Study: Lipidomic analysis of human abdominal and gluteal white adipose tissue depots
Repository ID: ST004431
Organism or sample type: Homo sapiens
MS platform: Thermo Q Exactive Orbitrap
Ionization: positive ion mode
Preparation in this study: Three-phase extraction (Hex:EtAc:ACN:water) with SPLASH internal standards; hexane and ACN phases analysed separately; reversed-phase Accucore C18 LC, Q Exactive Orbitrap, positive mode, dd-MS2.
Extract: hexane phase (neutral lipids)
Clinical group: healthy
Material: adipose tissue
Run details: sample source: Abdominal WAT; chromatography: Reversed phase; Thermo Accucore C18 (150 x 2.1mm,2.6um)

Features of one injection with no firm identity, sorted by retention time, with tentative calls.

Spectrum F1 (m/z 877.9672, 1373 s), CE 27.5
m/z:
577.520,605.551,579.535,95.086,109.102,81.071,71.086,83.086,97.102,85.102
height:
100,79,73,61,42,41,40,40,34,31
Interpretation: Fragments with one fitting formula: 109.102 C8H13+, 97.102 C7H13+, 95.086 C7H11+, 85.102 C6H13+, 83.086 C6H11+, 81.071 C6H9+, 71.086 C5H11+. Formula: undetermined. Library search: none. The spectrum may be mixed.

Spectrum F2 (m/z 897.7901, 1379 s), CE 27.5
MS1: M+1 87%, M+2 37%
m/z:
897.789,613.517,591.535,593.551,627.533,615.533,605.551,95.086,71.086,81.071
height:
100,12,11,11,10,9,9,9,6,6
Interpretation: The ion is C56H106NaO6+. Likely class: Glycerolipids.
Peak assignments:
71.086 = C5H11+
81.071 = C6H9+
95.086 = C7H11+
591.535 = C36H72NaO4+
593.551 = C36H74NaO4+
605.551 = C37H74NaO4+
897.789 = C56H106NaO6+ precursor

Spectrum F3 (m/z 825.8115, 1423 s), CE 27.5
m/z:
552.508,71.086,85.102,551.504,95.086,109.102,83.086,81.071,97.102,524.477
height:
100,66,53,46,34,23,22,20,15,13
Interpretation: Ion formula probably C52H106NO5+. What was isolated is the M+1 isotope of that ion. The spectrum may be mixed.

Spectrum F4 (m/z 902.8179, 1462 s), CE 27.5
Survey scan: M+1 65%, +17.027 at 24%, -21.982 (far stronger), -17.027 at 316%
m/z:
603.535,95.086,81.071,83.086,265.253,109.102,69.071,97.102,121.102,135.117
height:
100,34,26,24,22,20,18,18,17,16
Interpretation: Ion formula probably C55H109NNaO6+. This ion alone may not settle the call.
Peak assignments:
69.071 = C5H9+
81.071 = C6H9+
83.086 = C6H11+
95.086 = C7H11+
97.102 = C7H13+
109.102 = C8H13+
265.253 = C18H33O+
603.535 = C37H72NaO4+

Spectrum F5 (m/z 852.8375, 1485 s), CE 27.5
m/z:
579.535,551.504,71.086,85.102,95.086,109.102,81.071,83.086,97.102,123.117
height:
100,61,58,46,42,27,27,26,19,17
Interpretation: Ion formula probably C54H110NO5+. The spectrum may be mixed.
Peak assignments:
71.086 = C5H11+
81.071 = C6H9+
83.086 = C6H11+
85.102 = C6H13+
95.086 = C7H11+
97.102 = C7H13+
109.102 = C8H13+

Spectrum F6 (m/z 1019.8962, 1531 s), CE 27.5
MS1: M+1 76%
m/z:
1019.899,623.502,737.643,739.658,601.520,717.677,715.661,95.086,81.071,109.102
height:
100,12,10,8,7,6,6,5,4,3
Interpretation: Ion formula probably C65H120NaO6+.
Peak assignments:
81.071 = C6H9+
95.086 = C7H11+
109.102 = C8H13+
623.502 = C39H68NaO4+
737.643 = C47H86NaO4+
1019.899 = C65H120NaO6+ precursor

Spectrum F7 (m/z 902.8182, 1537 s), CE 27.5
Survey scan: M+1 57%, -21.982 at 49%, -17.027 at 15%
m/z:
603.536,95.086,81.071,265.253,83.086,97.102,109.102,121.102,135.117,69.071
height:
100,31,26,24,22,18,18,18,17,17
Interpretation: Ion formula probably C55H109NNaO6+. This ion alone may not settle the call.
Peak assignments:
69.071 = C5H9+
81.071 = C6H9+
83.086 = C6H11+
95.086 = C7H11+
97.102 = C7H13+
109.102 = C8H13+
265.253 = C18H33O+
603.536 = C37H72NaO4+

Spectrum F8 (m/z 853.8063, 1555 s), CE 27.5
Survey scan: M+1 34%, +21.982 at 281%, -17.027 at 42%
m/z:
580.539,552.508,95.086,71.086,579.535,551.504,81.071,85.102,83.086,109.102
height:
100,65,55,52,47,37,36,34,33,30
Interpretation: Fragments with one fitting formula: 109.102 C8H13+, 95.086 C7H11+, 85.102 C6H13+, 83.086 C6H11+, 81.071 C6H9+, 71.086 C5H11+. Formula: undetermined. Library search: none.

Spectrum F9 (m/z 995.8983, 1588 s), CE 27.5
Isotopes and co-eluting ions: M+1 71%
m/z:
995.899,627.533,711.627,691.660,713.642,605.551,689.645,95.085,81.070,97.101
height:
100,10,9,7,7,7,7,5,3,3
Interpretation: The ion is C63H120NaO6+. Likely class: Glycerolipids. This ion alone may not settle the call.
Peak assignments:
81.070 = C6H9+
95.085 = C7H11+
97.101 = C7H13+
689.645 = C43H86NaO4+
691.660 = C43H88NaO4+
995.899 = C63H120NaO6+ precursor

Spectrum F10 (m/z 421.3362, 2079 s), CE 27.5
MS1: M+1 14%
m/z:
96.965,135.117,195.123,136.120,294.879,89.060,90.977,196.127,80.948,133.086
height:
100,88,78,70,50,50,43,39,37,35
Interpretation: The ion is C22H46NO6+. What was isolated is the M+1 isotope of that ion.
